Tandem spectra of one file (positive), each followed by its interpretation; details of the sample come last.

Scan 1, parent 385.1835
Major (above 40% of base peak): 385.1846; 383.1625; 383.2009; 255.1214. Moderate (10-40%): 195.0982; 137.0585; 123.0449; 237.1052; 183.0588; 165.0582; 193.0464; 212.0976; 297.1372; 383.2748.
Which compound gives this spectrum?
Ion formula probably C19H29O8+. This scan alone may not settle the call. Some main peaks are unassigned, so the spectrum may be mixed. It comes off at 863 s.

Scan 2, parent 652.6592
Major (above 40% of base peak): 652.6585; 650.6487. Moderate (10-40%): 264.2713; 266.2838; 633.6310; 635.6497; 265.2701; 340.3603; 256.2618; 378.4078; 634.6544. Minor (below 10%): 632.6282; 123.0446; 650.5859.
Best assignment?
Ion formula probably C42H86NO3+. It comes off at 861 s.

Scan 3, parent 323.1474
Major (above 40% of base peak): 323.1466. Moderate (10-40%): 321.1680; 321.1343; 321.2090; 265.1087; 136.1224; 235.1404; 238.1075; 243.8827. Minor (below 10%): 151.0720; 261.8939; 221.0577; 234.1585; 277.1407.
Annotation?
Ion formula probably C15H24NaO6+. This scan alone may not settle the call. It comes off at 867 s.

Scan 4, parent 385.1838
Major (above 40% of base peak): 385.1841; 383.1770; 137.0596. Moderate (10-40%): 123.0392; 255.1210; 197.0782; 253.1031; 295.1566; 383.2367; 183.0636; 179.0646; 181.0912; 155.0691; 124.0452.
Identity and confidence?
Ion formula probably C19H29O8+. This scan alone may not settle the call. It comes off at 863 s.

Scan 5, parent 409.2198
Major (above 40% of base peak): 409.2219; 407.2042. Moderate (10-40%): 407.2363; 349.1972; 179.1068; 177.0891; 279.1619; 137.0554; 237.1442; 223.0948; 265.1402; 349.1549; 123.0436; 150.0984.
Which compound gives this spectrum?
Mass differences fit C2H4O2 to 349.1972. It comes off at 858 s.

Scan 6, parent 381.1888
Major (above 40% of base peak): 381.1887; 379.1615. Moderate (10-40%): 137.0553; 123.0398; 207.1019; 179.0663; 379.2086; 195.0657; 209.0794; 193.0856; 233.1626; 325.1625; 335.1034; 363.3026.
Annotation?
Ion formula probably C20H29O7+. This scan alone may not settle the call. Some main peaks are unassigned, so the spectrum may be mixed. It comes off at 863 s.

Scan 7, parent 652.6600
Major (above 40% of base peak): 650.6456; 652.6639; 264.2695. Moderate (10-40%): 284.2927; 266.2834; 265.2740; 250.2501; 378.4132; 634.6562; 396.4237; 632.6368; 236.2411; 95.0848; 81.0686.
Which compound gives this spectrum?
Ion formula probably C42H86NO3+. It comes off at 859 s.

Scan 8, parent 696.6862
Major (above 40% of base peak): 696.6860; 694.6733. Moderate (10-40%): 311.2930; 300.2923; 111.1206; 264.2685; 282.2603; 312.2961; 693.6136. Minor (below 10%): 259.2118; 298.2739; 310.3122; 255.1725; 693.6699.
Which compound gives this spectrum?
Ion formula probably C44H90NO4+. It comes off at 864 s.

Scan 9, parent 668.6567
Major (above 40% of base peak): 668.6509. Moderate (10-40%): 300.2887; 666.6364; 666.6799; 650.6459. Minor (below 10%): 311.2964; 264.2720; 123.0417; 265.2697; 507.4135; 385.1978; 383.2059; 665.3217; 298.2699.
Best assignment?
Likely formula C42H85NO4 ([M+H]+, ion C42H86NO4+). It comes off at 864 s.

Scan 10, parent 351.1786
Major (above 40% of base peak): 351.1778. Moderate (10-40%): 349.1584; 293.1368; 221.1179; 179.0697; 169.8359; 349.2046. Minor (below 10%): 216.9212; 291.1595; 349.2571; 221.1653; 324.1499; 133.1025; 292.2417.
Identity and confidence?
Ion formula probably C17H28NaO6+. This scan alone may not settle the call. It comes off at 868 s.

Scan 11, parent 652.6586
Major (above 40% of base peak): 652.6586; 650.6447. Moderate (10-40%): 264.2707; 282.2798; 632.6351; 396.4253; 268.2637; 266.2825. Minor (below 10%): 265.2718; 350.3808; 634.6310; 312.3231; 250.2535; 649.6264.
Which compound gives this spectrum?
Ion formula probably C42H86NO3+. This scan alone may not settle the call. It comes off at 862 s.

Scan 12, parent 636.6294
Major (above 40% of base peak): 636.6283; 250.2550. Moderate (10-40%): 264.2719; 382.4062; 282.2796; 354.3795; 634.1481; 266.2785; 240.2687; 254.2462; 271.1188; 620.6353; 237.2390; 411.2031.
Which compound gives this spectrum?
Ion formula probably C41H82NO3+. It comes off at 864 s.

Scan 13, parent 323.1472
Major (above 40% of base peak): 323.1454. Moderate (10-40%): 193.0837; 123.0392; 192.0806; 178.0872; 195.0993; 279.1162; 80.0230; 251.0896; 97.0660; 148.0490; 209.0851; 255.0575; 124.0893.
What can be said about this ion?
Ion formula probably C15H24NaO6+. This scan alone may not settle the call. It comes off at 865 s.

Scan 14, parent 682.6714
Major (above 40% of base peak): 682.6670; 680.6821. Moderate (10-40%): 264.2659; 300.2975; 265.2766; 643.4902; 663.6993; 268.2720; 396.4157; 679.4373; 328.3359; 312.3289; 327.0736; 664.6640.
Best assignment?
Ion formula probably C43H88NO4+. This scan alone may not settle the call. It comes off at 861 s.

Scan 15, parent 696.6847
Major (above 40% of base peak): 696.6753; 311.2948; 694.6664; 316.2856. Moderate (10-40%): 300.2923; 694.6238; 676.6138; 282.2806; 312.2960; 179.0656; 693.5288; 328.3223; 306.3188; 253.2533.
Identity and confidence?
Candidate ion formulas, none certain: C44H90NO4+ (score 0.18, explains 28%). It comes off at 865 s.

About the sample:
MS platform: maXis 4G
Study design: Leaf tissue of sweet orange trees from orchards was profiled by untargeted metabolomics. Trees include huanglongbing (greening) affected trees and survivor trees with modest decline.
Method: maXis 4G LC-MS
Run type: blank
Study: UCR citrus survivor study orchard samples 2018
